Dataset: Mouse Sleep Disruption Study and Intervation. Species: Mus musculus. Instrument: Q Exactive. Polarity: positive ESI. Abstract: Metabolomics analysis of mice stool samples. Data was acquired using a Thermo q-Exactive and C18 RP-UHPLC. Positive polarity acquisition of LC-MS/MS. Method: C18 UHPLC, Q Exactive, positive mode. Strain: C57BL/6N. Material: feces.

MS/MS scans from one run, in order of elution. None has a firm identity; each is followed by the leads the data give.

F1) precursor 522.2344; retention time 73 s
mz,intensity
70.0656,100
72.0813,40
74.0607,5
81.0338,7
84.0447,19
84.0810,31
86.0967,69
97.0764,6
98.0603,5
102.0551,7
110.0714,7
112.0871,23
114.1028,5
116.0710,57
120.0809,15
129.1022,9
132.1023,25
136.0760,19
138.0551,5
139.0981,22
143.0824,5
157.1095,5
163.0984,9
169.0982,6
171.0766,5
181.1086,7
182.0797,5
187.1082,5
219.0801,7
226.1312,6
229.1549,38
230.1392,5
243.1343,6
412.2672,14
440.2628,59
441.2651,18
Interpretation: By mass alone: 116.0710 C5H10NO2+, 102.0551 C4H8NO2+, 97.0764 C5H9N2+, 86.0967 C5H12N+, 84.0810 C5H10N+, 84.0447 C4H6NO+, 74.0607 C3H8NO+, 72.0813 C4H10N+, 70.0656 C4H8N+. Often a marker: 86.0967 (leucine or isoleucine immonium), 84.0810 (lysine or pipecolate immonium), 84.0447 (glutamate or glutamine fragment); isomers are possible.

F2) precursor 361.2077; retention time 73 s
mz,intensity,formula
70.0655,11,C4H8N+
72.0812,12,C4H10N+
74.0604,34,C3H8NO+
84.0446,18,C4H6NO+
84.0809,10,C5H10N+
86.0966,100,C5H12N+
100.0758,7,C5H10NO+
101.0712,10,C4H9N2O+
102.0551,13,C4H8NO2+
116.0707,12,C5H10NO2+
132.1021,55,C6H14NO2+
140.0707,42,C7H10NO2+
141.0660,6,C6H9N2O2+
143.1183,8,C7H15N2O+
145.0975,10,C6H13N2O2+
158.0816,8,C7H12NO3+
159.0766,10,C6H11N2O3+
163.0755,7,C10H11O2+
164.1075,7,C10H14NO+
167.0820,6,C8H11N2O2+
168.0660,20,C8H10NO3+
173.0927,10,C7H13N2O3+
182.1173,6,C10H16NO2+
185.0922,26,C8H13N2O3+
189.1235,11,C8H17N2O3+
197.1288,9,C10H17N2O2+
199.1808,15,C11H23N2O+
200.1283,29,C10H18NO3+
203.1028,72,C8H15N2O4+
213.0875,11,C9H13N2O4+
218.1388,8,C10H20NO4+
231.0979,59,C9H15N2O5+
243.1342,10,C11H19N2O4+
307.1653,17,
325.1758,11,
343.1899,7,
Interpretation: Ion formula probably C15H29N4O6+. A better scan would help confirm this. Confidence 0.73.
Ranked candidates for C15H28N4O6 [M+H]+: Thr-Gln-Leu, CC(C)CC(NC(=O)C(CCC(N)=O)NC(=O)C(N)C(C)O)C(=O)O: 11%; Thr-Gln-Ile, CCC(C)C(NC(=O)C(CCC(N)=O)NC(=O)C(N)C(C)O)C(=O)O: 6%; something else: 83%

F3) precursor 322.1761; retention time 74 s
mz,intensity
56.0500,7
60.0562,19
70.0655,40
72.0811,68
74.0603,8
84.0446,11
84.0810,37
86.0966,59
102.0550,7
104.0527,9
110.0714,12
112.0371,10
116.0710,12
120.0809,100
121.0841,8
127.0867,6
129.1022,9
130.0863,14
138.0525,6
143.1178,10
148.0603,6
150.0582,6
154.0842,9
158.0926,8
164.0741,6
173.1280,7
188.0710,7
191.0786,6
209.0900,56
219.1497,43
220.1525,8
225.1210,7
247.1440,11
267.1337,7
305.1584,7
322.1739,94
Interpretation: Formula candidates: C16H24N3O4+ 0.23. Mass differences fit C2H5NO2 to 247.1440. By mass alone: 116.0710 C5H10NO2+, 102.0550 C4H8NO2+, 86.0966 C5H12N+, 84.0810 C5H10N+, 84.0446 C4H6NO+, 74.0603 C3H8NO+, 72.0811 C4H10N+, 70.0655 C4H8N+, 56.0500 C3H6N+. Often a marker: 86.0966 (leucine or isoleucine immonium), 84.0810 (lysine or pipecolate immonium), 70.0655 (proline immonium); isomers are possible.
